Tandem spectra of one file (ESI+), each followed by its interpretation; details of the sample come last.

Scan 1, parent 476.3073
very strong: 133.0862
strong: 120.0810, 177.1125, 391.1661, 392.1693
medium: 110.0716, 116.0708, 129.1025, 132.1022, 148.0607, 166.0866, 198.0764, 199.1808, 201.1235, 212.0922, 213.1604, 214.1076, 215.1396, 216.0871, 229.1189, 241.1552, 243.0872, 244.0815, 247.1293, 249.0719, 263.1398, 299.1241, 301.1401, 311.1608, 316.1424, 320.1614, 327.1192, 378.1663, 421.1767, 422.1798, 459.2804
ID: Tentative composition C20H46NO11+. tR 2.6 min.
Peak formulas, by exact mass: 133.0862 C6H13O3+ | 166.0866 C9H12NO2+ | 177.1125 C8H17O4+ | 198.0764 C9H12NO4+ | 212.0922 C10H14NO4+ | 214.1076 C10H16NO4+ | 216.0871 C9H14NO5+ | 243.0872 C11H15O6+ | 244.0815 C10H14NO6+ | 459.2804 C20H43O11+ loss of NH3

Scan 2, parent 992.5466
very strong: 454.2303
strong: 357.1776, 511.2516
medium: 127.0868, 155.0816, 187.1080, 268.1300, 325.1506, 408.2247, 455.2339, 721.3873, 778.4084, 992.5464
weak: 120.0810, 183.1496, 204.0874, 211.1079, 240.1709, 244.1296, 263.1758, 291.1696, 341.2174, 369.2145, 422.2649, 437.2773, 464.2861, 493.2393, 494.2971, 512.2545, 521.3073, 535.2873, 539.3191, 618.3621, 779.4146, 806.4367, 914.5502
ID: Fragments with one fitting formula: 155.0816 C7H11N2O2+, 127.0868 C6H11N2O+. No confident formula. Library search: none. tR 2.6 min.

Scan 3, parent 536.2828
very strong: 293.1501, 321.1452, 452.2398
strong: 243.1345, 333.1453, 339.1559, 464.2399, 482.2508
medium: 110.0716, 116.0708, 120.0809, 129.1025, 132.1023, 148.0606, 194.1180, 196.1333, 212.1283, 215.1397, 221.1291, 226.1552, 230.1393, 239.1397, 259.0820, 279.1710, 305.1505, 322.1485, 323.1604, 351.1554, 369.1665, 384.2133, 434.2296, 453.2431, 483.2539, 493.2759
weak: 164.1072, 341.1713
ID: Neutral losses: 3 H2O to 482.2508. Fragments with one fitting formula: 148.0606 C5H10NO4+, 132.1023 C6H14NO2+, 129.1025 C6H13N2O+, 116.0708 C5H10NO2+, 110.0716 C5H8N3+. Ranked ion formulas (unconfirmed): C24H38N7O7+ (score 0.10, explains 95%). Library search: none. tR 2.6 min.

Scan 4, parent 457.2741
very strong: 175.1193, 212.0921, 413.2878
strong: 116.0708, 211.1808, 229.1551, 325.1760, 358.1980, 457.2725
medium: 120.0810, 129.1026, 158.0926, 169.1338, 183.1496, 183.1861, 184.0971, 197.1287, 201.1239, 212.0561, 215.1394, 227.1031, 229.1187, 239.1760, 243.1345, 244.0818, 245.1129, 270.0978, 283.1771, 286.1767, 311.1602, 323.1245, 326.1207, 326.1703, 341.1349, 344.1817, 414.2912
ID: Fragments with one fitting formula: 169.1338 C9H17N2O+, 158.0926 C6H12N3O2+, 129.1026 C6H13N2O+, 116.0708 C5H10NO2+. No confident formula. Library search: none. tR 2.6 min.

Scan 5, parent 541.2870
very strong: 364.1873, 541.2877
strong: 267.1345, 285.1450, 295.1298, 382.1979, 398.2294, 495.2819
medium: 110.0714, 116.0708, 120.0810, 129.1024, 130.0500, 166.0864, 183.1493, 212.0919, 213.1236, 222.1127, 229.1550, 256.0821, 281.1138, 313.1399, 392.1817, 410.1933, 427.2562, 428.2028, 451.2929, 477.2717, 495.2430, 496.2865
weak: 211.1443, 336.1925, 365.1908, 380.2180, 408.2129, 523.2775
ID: Ion C25H41N4O9+, likely [M+H]+ of C25H40N4O9; structure open. tR 2.6 min.
Peak formulas, by exact mass: 110.0714 C5H8N3+ | 116.0708 C5H10NO2+ | 129.1024 C6H13N2O+ | 130.0500 C5H8NO3+ | 166.0864 C9H12NO2+ | 183.1493 C10H19N2O+ | 211.1443 C11H19N2O2+ | 212.0919 C10H14NO4+ | 213.1236 C10H17N2O3+ | 222.1127 C12H16NO3+ | 229.1550 C11H21N2O3+ | 256.0821 C11H14NO6+ | 267.1345 C13H19N2O4+ | 281.1138 C13H17N2O5+ | 285.1450 C13H21N2O5+ | 295.1298 C14H19N2O5+ | 313.1399 C14H21N2O6+ | 336.1925 C17H26N3O4+ | 364.1873 C18H26N3O5+ | 380.2180 C19H30N3O5+ | 382.1979 C18H28N3O6+ | 392.1817 C19H26N3O6+ | 398.2294 C19H32N3O6+ | 408.2129 C20H30N3O6+ | 410.1933 C19H28N3O7+ | 427.2562 C20H35N4O6+ | 428.2028 C19H30N3O8+ | 451.2929 C23H39N4O5+ loss of C2H2O4 | 477.2717 C24H37N4O6+ loss of CH2O2 + H2O | 495.2819 C24H39N4O7+ loss of CH2O2 | 523.2775 C25H39N4O8+ loss of H2O | 541.2877 C25H41N4O9+ precursor

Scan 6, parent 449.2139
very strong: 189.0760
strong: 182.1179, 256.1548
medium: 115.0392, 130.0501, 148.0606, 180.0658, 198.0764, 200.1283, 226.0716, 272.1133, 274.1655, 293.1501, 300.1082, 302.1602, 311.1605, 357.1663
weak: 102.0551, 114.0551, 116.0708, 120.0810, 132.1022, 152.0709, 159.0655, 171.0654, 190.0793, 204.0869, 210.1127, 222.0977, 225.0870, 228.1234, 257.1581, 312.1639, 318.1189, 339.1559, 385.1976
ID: Tentative composition C19H33N2O10+. This scan alone may not settle the call. tR 2.6 min.
Peak formulas, by exact mass: 115.0392 C5H7O3+ | 130.0501 C5H8NO3+ | 148.0606 C5H10NO4+ | 180.0658 C9H10NO3+ | 182.1179 C10H16NO2+ | 189.0760 C8H13O5+ | 198.0764 C9H12NO4+ | 200.1283 C10H18NO3+ | 204.0869 C8H14NO5+ | 226.0716 C10H12NO5+ | 256.1548 C13H22NO4+ | 272.1133 C12H18NO6+ | 274.1655 C13H24NO5+ | 300.1082 C13H18NO7+ | 302.1602 C14H24NO6+ | 311.1605 C15H23N2O5+ | 357.1663 C16H25N2O7+ loss of C3H8O3

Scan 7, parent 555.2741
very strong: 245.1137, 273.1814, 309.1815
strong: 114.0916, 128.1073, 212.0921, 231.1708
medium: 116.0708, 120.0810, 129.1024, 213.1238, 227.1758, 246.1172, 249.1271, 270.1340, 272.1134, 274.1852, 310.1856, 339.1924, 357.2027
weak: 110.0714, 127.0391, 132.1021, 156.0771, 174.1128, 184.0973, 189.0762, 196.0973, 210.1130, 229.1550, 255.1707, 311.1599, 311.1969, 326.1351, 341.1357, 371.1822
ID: Fragments with one fitting formula: 129.1024 C6H13N2O+, 128.1073 C7H14NO+, 116.0708 C5H10NO2+, 114.0916 C6H12NO+. Ranked ion formulas (unconfirmed): C27H43N2O8S+ (score 0.29, explains 94%). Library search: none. tR 2.6 min.

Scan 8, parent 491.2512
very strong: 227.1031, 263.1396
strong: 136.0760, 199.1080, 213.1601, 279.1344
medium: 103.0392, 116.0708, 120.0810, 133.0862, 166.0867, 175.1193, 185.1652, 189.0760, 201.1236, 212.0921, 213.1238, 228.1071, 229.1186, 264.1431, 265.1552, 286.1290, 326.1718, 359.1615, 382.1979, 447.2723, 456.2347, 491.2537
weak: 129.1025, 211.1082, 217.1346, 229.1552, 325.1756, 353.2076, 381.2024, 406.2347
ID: Ion C24H35N4O7+, likely [M+H]+ of C24H34N4O7; structure open. tR 2.7 min.
Peak formulas, by exact mass: 103.0392 C4H7O3+ | 116.0708 C5H10NO2+ | 129.1025 C6H13N2O+ | 136.0760 C8H10NO+ | 166.0867 C9H12NO2+ | 175.1193 C6H15N4O2+ | 185.1652 C10H21N2O+ | 189.0760 C8H13O5+ | 199.1080 C9H15N2O3+ | 201.1236 C9H17N2O3+ | 212.0921 C10H14NO4+ | 213.1238 C10H17N2O3+ | 213.1601 C11H21N2O2+ | 227.1031 C10H15N2O4+ | 229.1186 C10H17N2O4+ | 229.1552 C11H21N2O3+ | 263.1396 C14H19N2O3+ | 265.1552 C14H21N2O3+ | 279.1344 C14H19N2O4+ | 286.1290 C13H20NO6+ | 326.1718 C15H24N3O5+ | 359.1615 C19H23N2O5+ | 382.1979 C18H28N3O6+ | 491.2537 C24H35N4O7+ precursor

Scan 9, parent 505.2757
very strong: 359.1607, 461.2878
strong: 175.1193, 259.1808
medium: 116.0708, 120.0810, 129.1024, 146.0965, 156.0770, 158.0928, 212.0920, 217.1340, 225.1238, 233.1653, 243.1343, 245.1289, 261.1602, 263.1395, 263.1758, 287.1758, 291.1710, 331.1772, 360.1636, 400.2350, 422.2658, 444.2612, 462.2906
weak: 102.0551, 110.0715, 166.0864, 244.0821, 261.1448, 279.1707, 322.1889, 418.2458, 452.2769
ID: Tentative composition C24H37N6O6+. This scan alone may not settle the call. tR 2.7 min.
Peak formulas, by exact mass: 110.0715 C5H8N3+ | 116.0708 C5H10NO2+ | 129.1024 C6H13N2O+ | 146.0965 C10H12N+ | 156.0770 C6H10N3O2+ | 158.0928 C6H12N3O2+ | 175.1193 C6H15N4O2+ | 212.0920 C10H14NO4+ | 217.1340 C13H17N2O+ | 225.1238 C11H17N2O3+ | 233.1653 C14H21N2O+ | 243.1343 C11H19N2O4+ | 245.1289 C14H17N2O2+ | 259.1808 C16H23N2O+ | 261.1448 C11H21N2O5+ | 261.1602 C15H21N2O2+ | 263.1395 C14H19N2O3+ | 263.1758 C15H23N2O2+ | 287.1758 C17H23N2O2+ | 291.1710 C16H23N2O3+ | 331.1772 C17H23N4O3+ | 359.1607 C19H23N2O5+ | 400.2350 C21H30N5O3+ | 418.2458 C21H32N5O4+ loss of C3H5NO2 | 422.2658 C22H36N3O5+ loss of C2HN3O | 444.2612 C23H34N5O4+ loss of CH3NO2 | 461.2878 C23H37N6O4+ loss of CO2

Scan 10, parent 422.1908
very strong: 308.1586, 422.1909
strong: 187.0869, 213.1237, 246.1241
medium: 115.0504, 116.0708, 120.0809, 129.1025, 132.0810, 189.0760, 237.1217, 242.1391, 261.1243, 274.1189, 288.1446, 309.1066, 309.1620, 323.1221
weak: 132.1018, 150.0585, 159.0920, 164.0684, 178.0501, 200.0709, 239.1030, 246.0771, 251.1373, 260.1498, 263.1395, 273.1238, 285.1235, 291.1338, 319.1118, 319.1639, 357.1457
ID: Tentative composition C18H29N3NaO7+. This scan alone may not settle the call. tR 2.7 min.
Peak formulas, by exact mass: 115.0504 C4H7N2O2+ | 116.0708 C5H10NO2+ | 129.1025 C6H13N2O+ | 132.0810 C9H10N+ | 187.0869 C11H11N2O+ | 189.0760 C8H13O5+ | 200.0709 C12H10NO2+ | 213.1237 C10H17N2O3+ | 237.1217 C10H18N2NaO3+ | 242.1391 C12H20NO4+ | 246.1241 C13H16N3O2+ | 263.1395 C14H19N2O3+ | 273.1238 C15H17N2O3+ | 274.1189 C14H19NaO4+• | 285.1235 C16H17N2O3+ | 288.1446 C13H22NO6+ | 308.1586 C13H23N3NaO4+ | 309.1066 C12H18N2NaO6+ | 323.1221 C13H20N2NaO6+ loss of C5H9NO | 422.1909 C18H29N3NaO7+ precursor

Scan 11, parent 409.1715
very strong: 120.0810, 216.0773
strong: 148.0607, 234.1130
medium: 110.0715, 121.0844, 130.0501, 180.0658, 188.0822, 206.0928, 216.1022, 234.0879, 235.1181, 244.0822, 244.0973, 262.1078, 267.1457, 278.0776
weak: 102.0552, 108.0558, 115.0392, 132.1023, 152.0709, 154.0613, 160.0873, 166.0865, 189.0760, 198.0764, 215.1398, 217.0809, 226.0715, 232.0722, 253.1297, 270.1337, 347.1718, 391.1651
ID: Tentative composition C18H25N4O7+. Another ion of the same compound would help confirm this. tR 2.7 min.
Peak formulas, by exact mass: 110.0715 C5H8N3+ | 130.0501 C5H8NO3+ | 148.0607 C5H10NO4+ | 166.0865 C9H12NO2+ | 180.0658 C9H10NO3+ | 188.0822 C10H10N3O+ | 198.0764 C9H12NO4+ | 206.0928 C10H12N3O2+ | 216.0773 C11H10N3O2+ | 216.1022 C13H14NO2+ | 226.0715 C10H12NO5+ | 234.0879 C11H12N3O3+ | 234.1130 C13H16NO3+ | 244.0822 C10H14NO6+ | 244.0973 C14H14NO3+ | 262.1078 C14H16NO4+ | 267.1457 C12H19N4O3+ | 278.0776 C12H12N3O5+

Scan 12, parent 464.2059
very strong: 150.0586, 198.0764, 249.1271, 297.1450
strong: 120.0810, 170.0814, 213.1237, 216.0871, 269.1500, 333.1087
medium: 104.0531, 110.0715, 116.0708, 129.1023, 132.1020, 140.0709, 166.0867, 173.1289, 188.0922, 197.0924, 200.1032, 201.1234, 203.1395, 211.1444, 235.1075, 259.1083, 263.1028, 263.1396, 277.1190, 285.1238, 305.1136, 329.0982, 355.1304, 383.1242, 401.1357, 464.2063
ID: Ranked ion formulas (unconfirmed): C20H27FN7O5+ (score 0.79, explains 97%); C19H34N3O8S+ (score 0.21, explains 91%). Top candidate: [M+H]+ of C20H26FN7O5. Under C20H27FN7O5+: main product ions: 401.1357 C18H18FN6O4+, 333.1087 C17H13N6O2+, 305.1136 C15H17N2O5+, 263.1028 C13H15N2O4+, 235.1075 C12H15N2O3+, 216.0871 C9H14NO5+, 213.1237 C10H17N2O3+, 211.1444 C11H19N2O2+, 203.1395 C9H19N2O3+, 201.1234 C9H17N2O3+, 200.1032 C8H14N3O3+, 198.0764 C9H12NO4+, 188.0922 C8H14NO4+, 173.1289 C8H17N2O2+, 170.0814 C8H12NO3+, 140.0709 C7H10NO2+, 132.1020 C6H14NO2+, 129.1023 C6H13N2O+, 116.0708 C5H10NO2+. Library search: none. tR 2.7 min.

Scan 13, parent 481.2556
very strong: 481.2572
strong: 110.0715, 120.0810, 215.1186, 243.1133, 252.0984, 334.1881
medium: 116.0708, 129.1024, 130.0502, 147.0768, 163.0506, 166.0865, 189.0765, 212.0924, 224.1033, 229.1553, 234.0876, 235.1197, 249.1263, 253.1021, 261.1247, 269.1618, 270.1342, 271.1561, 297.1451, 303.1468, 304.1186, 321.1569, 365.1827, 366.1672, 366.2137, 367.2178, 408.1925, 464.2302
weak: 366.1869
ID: Tentative composition C25H33N6O4+. This scan alone may not settle the call. tR 2.8 min.
Peak formulas, by exact mass: 110.0715 C5H8N3+ | 116.0708 C5H10NO2+ | 129.1024 C6H13N2O+ | 130.0502 C5H8NO3+ | 147.0768 C5H11N2O3+ | 163.0506 C8H7N2O2+ | 166.0865 C9H12NO2+ | 189.0765 C9H9N4O+ | 215.1186 C13H15N2O+ | 224.1033 C10H14N3O3+ | 229.1553 C11H21N2O3+ | 234.0876 C11H12N3O3+ | 235.1197 C11H15N4O2+ | 243.1133 C14H15N2O2+ | 249.1263 C16H15N3+• | 252.0984 C11H14N3O4+ | 261.1247 C14H17N2O3+ | 269.1618 C12H21N4O3+ | 270.1342 C14H16N5O+ | 271.1561 C15H19N4O+ | 297.1451 C15H17N6O+ | 303.1468 C17H21NO4+• | 304.1186 C17H14N5O+ | 321.1569 C15H21N4O4+ | 334.1881 C16H24N5O3+ | 366.2137 C17H28N5O4+ | 408.1925 C23H26N3O4+ loss of C2H7N3 | 464.2302 C25H30N5O4+ loss of NH3 | 481.2572 C25H33N6O4+ precursor

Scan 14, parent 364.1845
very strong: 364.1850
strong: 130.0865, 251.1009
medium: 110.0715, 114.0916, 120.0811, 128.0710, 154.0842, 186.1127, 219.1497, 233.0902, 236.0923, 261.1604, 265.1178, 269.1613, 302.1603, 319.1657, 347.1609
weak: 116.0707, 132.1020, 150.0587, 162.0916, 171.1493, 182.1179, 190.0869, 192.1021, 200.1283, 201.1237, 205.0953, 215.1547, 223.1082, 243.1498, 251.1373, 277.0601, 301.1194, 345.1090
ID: Ion C16H27N3NaO5+, likely [M+Na]+ of C16H27N3O5; structure open. This scan alone may not settle the call. tR 2.8 min.
Peak formulas, by exact mass: 110.0715 C5H8N3+ | 114.0916 C6H12NO+ | 116.0707 C5H10NO2+ | 128.0710 C6H10NO2+ | 130.0865 C6H12NO2+ | 132.1020 C6H14NO2+ | 154.0842 C6H13NNaO2+ | 162.0916 C10H12NO+ | 171.1493 C9H19N2O+ | 182.1179 C10H16NO2+ | 186.1127 C9H16NO3+ | 190.0869 C11H12NO2+ | 192.1021 C11H14NO2+ | 200.1283 C10H18NO3+ | 201.1237 C9H17N2O3+ | 205.0953 C9H14N2NaO2+ | 215.1547 C14H19N2+ | 219.1497 C13H19N2O+ | 223.1082 C11H15N2O3+ | 233.0902 C10H14N2NaO3+ | 236.0923 C12H14NO4+ | 243.1498 C15H19N2O+ | 251.1009 C10H16N2NaO4+ | 251.1373 C11H20N2NaO3+ | 261.1604 C15H21N2O2+ | 265.1178 C13H17N2O4+ loss of C3H10NNaO | 269.1613 C14H23NO4+• | 302.1603 C15H23N2NaO3+• | 364.1850 C16H27N3NaO5+ precursor

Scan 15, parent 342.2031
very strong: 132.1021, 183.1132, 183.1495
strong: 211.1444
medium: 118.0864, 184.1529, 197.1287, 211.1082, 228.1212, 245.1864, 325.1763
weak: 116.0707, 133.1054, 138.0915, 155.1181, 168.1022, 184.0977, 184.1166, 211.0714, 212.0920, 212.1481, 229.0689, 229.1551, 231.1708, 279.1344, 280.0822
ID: Ion C16H28N3O5+, likely [M+H]+ of C16H27N3O5; structure open. tR 2.8 min.
Peak formulas, by exact mass: 118.0864 C5H12NO2+ | 132.1021 C6H14NO2+ | 183.1132 C9H15N2O2+ | 183.1495 C10H19N2O+ | 197.1287 C10H17N2O2+ | 211.1082 C10H15N2O3+ | 211.1444 C11H19N2O2+ | 245.1864 C12H25N2O3+ loss of C4H3NO2 | 325.1763 C16H25N2O5+ loss of NH3

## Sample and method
Species: Streptomyces mirabilis
Acquired on: Q Exactive
Extract: methanol-water (1:1)
Medium: R2A
Method: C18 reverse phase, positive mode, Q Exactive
Material: culture supernatant
Strain: Streptomyces mirabilis
Data set: Populus trees 153 microbial isolates
